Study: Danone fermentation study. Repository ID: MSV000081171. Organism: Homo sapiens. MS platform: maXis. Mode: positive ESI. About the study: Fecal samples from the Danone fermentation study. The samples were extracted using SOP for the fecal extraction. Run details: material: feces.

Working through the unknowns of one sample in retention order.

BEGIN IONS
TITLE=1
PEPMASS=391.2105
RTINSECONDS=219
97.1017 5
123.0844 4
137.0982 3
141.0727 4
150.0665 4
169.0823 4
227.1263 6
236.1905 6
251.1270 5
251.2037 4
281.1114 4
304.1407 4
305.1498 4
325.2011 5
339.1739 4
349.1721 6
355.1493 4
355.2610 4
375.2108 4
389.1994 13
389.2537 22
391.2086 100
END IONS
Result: Best ion formula, uncertain: C20H32NaO6+. A better scan would help confirm this.

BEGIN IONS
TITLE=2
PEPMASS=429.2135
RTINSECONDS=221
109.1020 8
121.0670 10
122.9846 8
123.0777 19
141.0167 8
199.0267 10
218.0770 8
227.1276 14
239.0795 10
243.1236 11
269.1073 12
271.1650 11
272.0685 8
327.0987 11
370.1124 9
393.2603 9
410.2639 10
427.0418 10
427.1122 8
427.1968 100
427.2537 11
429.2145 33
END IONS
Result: Candidate ion formulas, none certain: C22H29N4O5+ 0.12.

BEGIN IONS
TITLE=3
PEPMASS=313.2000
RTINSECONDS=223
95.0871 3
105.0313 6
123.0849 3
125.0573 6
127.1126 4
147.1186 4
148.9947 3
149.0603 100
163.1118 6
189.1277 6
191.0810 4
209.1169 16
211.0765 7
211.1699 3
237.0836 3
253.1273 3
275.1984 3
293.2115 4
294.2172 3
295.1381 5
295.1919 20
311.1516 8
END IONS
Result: Best ion formula, uncertain: C17H29O5+. A better scan would help confirm this.

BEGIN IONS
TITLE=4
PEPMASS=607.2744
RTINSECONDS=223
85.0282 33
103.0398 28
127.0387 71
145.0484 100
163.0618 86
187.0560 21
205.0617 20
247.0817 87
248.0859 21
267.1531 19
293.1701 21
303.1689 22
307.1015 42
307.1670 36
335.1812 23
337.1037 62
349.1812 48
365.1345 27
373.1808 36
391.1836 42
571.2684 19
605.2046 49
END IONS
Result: Best ion formula, uncertain: C31H43O12+. A better scan would help confirm this.

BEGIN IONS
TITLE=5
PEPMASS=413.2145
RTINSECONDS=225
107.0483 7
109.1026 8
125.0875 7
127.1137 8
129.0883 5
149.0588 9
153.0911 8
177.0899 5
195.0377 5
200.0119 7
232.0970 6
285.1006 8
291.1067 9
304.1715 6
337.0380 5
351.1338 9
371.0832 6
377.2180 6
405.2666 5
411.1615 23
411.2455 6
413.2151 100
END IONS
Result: Small ions: 153.0911 C9H13O2+.

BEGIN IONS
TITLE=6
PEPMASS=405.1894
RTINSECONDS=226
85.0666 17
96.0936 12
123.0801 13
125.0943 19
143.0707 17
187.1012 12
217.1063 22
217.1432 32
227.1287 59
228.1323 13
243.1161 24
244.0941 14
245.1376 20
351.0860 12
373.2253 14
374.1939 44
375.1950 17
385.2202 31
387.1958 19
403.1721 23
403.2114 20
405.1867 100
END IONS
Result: Small ions: 143.0707 C7H11O3+, 123.0801 C8H11O+.

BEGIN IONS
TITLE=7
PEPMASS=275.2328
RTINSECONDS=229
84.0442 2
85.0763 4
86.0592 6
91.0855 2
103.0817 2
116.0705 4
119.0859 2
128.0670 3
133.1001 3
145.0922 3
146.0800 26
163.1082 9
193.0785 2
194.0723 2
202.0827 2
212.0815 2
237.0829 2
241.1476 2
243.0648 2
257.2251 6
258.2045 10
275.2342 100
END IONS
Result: Precursor loses NH3 to 258.2045. Small ions: 146.0800 C6H12NO3+, 116.0705 C5H10NO2+, 91.0855 C3H11N2O+, 86.0592 C4H8NO+, 85.0763 C4H9N2+.

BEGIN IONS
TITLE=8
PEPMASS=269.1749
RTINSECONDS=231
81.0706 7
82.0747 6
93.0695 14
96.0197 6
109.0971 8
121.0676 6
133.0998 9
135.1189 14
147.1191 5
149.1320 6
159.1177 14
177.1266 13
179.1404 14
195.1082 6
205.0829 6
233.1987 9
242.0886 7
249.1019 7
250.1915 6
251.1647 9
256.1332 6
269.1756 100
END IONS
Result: Composition C15H25O4+; not identified further.
